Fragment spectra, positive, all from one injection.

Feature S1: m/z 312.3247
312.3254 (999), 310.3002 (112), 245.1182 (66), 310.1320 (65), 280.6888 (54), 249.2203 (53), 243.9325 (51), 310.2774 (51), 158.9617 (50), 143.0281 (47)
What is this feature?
Best ion formula, uncertain: C20H42NO+. A better scan would help confirm this. Retention time: 565 s.

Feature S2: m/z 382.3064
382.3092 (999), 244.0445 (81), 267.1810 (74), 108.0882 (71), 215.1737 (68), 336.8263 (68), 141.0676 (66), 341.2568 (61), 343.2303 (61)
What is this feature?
Best ion formula, uncertain: C24H41NNaO+. Another ion of the same compound would help confirm this. Retention time: 566 s.

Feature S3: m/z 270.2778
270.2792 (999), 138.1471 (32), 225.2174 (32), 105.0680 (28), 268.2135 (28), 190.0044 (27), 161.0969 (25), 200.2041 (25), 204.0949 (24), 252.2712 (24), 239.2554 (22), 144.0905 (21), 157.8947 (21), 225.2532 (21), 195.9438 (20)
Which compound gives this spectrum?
Best ion formula, uncertain: C17H36NO+. A better scan would help confirm this. Retention time: 583 s.

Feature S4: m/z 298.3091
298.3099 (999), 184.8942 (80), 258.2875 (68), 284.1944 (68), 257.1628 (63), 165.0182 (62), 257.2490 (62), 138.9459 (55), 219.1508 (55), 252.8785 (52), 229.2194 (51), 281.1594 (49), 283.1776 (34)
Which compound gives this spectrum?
Best ion formula, uncertain: C19H40NO+. A better scan would help confirm this. Retention time: 583 s.

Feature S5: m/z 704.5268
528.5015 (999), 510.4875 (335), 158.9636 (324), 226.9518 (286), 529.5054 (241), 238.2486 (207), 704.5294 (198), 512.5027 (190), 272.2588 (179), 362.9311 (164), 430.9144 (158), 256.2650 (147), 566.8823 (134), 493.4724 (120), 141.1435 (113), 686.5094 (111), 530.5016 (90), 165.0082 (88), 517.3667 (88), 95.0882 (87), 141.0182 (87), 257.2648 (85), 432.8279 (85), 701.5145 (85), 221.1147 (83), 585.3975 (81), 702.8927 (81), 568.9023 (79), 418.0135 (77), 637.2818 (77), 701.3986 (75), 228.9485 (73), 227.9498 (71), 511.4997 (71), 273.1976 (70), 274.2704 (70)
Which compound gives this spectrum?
[M+H]+ of C38H73NO10; probably Alpha-Galactouronosylceramide II, CCCCCCCCCCCCCCCC(O)C(COC1OC(C(=O)O)C(O)C(O)C1O)NC(=O)C(O)CCCCCCCCCCCC or a near isomer. Retention time: 587 s.
Ranked candidates for C38H73NO10 [M+H]+: Alpha-Galactouronosylceramide II, CCCCCCCCCCCCCCCC(O)C(COC1OC(C(=O)O)C(O)C(O)C1O)NC(=O)C(O)CCCCCCCCCCCC: 71%; something else: 29%
Peak formulas, by exact mass: 141.0182 = C6H5O4+; 221.1147 = C13H17O3+; 256.2650 = C16H34NO+; 272.2588 = C16H34NO2+; 493.4724 = C36H61+; 510.4875 = C32H64NO3+; 512.5027 = C32H66NO3+; 528.5015 = C32H66NO4+; 704.5294 = C38H74NO10+ (precursor)

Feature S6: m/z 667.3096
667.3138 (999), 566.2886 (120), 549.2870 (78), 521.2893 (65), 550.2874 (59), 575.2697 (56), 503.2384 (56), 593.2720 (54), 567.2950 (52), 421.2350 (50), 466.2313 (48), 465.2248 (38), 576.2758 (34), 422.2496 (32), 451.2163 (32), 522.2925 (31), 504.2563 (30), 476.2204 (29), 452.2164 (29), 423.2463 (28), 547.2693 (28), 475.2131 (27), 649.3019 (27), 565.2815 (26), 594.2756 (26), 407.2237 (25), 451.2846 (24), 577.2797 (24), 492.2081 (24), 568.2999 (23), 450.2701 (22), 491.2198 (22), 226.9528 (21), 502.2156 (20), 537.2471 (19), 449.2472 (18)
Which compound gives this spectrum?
Likely formula C38H42N4O7 ([M+H]+, ion C38H43N4O7+). Class: Tetrapyrroles and derivatives. Retention time: 588 s.
Ranked candidates for C38H42N4O7 [M+H]+: C=Cc1c(C)c2cc3nc(c4c5nc(cc6[nH]c(cc1[nH]2)c(C)c6CC)C(C)=C5C(=O)OC4(O)C(=O)OCC)C(CCC(=O)OCC)C3C: 44%; COC(=O)CCC1=C(C)C2=NC1=CC1=NC(=Cc3[nH]c(c(=C(C)O)c3C)=CC3=NC(=C2)C(CCC(=O)OC)=C3C)C(C)=C1CCC(=O)OC: 6%; CCOC(=O)CC(O)=c1c(C)c2[nH]c1=CC1=NC(=CC3=NC(=CC4=NC(=C2)C(C)=C4CCC(=O)OC)C(CCC(=O)OC)=C3C)C(C)=C1C: 4%; something else: 46%
Peak formulas, by exact mass: 450.2701 = C27H36N3O3+; 466.2313 = C26H32N3O5+; 504.2563 = C34H34NO3+; 565.2815 = C34H37N4O4+; 577.2797 = C35H37N4O4+ (loss of C3H6O3); 593.2720 = C35H37N4O5+ (loss of C3H6O2); 649.3019 = C38H41N4O6+ (loss of H2O); 667.3138 = C38H43N4O7+ (precursor)

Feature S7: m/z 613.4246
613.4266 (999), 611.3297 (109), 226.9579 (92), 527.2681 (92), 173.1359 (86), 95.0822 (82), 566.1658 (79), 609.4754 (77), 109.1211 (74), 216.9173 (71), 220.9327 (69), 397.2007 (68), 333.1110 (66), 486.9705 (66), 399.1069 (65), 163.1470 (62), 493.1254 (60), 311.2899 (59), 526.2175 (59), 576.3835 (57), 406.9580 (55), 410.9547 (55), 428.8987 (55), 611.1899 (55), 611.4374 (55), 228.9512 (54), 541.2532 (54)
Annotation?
Best ion formula, uncertain: C32H62NaO9+. Another ion of the same compound would help confirm this. Retention time: 590 s.

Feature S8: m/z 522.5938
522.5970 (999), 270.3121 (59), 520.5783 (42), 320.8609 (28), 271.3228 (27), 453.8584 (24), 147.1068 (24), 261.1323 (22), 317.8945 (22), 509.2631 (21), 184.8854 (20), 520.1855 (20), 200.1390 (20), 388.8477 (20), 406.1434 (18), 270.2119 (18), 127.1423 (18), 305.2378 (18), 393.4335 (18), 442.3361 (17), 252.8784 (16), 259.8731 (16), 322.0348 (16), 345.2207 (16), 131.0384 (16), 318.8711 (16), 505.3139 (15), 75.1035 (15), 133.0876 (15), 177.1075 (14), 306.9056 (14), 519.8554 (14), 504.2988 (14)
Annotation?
Best ion formula, uncertain: C36H76N+. A better scan would help confirm this. Retention time: 593 s.

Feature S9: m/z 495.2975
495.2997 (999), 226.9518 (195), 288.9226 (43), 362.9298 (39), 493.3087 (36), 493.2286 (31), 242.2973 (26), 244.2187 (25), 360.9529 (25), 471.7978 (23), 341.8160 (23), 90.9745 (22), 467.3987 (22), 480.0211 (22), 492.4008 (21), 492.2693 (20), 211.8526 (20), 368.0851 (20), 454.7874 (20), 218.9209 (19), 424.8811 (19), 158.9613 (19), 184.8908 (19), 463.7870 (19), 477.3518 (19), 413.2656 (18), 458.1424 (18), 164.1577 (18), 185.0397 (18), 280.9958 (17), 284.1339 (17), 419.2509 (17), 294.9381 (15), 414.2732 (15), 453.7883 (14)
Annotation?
Best ion formula, uncertain: C29H45NaO3P+. Another ion of the same compound would help confirm this. Retention time: 599 s.

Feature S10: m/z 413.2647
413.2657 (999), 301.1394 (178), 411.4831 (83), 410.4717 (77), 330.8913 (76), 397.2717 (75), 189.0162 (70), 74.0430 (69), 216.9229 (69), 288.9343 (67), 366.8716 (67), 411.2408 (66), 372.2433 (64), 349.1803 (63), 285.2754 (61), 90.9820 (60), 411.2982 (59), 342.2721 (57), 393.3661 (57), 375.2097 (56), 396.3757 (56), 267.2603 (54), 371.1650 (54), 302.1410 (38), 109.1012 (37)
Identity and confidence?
Best ion formula, uncertain: C24H38NaO4+. A better scan would help confirm this. Retention time: 600 s.

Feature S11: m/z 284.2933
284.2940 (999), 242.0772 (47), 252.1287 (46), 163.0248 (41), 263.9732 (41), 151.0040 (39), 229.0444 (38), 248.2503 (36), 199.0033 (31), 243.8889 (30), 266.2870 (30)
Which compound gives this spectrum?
Best ion formula, uncertain: C18H38NO+. Retention time: 602 s.

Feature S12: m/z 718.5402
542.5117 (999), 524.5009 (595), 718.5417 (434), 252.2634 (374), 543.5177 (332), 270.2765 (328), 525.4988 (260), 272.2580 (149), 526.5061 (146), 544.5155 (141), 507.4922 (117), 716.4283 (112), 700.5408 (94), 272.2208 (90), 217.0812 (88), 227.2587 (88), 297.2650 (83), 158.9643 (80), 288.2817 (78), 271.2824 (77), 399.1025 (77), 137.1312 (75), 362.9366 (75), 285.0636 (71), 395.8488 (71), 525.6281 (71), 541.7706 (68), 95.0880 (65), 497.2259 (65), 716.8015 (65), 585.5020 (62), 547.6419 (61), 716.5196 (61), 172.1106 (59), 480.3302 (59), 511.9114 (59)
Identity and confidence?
Best ion formula, uncertain: C39H76NO10+. A better scan would help confirm this. Retention time: 604 s.
Ranked candidates for C39H75NO10 [M+H]+: CCCCCCCCCCCCCCCC(O)C(COC1OC(C(=O)O)C(O)C(O)C1O)NC(=O)C(O)CCCCCCCCCCCCC: 22%; CCCCCCCCCCCCCCCC(O)C(=O)NC(COC1OC(C(=O)O)C(O)C(O)C1O)C(O)CCCCCCCCCCCCC (in silico): 3%; something else: 75%
Peak formulas, by exact mass: 137.1312 = C10H17+; 172.1106 = C12H14N+; 270.2765 = C17H36NO+; 272.2208 = C15H30NO3+; 272.2580 = C16H34NO2+; 507.4922 = C37H63+; 524.5009 = C33H66NO3+; 525.4988 = C37H65O+; 542.5117 = C33H68NO4+; 585.5020 = C35H69O6+; 700.5408 = C39H74NO9+ (loss of H2O); 718.5417 = C39H76NO10+ (precursor)

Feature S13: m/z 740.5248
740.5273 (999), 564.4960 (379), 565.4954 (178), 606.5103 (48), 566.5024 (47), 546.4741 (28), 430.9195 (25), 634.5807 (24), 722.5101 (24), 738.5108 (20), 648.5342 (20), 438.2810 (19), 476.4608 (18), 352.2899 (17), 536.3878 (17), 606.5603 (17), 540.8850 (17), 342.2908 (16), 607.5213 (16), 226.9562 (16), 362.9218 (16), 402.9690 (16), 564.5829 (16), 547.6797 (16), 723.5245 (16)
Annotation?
Best ion formula, uncertain: C39H75NNaO10+. Another ion of the same compound would help confirm this. Retention time: 605 s.
Peak formulas, by exact mass: 438.2810 = C22H41NNaO6+; 536.3878 = C29H55NNaO6+; 546.4741 = C31H64NO6+; 564.4960 = C33H67NNaO4+; 607.5213 = C36H72NaO5+; 648.5342 = C36H74NO8+ (loss of C3HNaO2); 722.5101 = C39H73NNaO9+ (loss of H2O); 740.5273 = C39H75NNaO10+ (precursor)

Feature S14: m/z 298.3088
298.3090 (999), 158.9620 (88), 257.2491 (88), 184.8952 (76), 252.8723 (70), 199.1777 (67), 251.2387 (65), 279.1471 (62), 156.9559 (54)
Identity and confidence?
Best ion formula, uncertain: C19H40NO+. A better scan would help confirm this. Retention time: 619 s.

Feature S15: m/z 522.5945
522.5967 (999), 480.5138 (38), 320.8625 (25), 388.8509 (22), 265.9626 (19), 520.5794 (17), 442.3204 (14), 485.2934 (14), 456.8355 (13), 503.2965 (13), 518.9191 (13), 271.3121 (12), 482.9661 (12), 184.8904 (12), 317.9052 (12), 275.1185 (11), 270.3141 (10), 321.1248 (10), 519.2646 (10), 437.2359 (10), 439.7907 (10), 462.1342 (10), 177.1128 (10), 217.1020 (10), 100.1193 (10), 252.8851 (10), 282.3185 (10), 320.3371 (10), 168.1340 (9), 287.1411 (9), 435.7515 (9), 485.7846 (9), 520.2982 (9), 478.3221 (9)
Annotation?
Best ion formula, uncertain: C36H76N+. A better scan would help confirm this. Retention time: 625 s.

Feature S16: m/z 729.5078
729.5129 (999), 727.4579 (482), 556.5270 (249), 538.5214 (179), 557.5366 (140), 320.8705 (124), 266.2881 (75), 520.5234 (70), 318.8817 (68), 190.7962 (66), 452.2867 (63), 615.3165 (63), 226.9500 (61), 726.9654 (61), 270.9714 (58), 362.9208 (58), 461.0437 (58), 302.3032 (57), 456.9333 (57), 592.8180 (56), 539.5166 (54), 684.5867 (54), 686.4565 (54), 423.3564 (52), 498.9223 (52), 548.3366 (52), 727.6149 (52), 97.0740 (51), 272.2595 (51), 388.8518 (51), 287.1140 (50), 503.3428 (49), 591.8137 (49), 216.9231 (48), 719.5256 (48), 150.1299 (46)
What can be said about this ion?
Best ion formula, uncertain: C38H74NaO11+. Another ion of the same compound would help confirm this. Retention time: 626 s.

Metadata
Organism or sample type: Cyanobacteria
Mass spectrometer: maXis
Preparation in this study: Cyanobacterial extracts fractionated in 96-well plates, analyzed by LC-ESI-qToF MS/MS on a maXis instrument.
Method: LC-ESI-qToF MS/MS, maXis
Dataset: Cyanobacteria
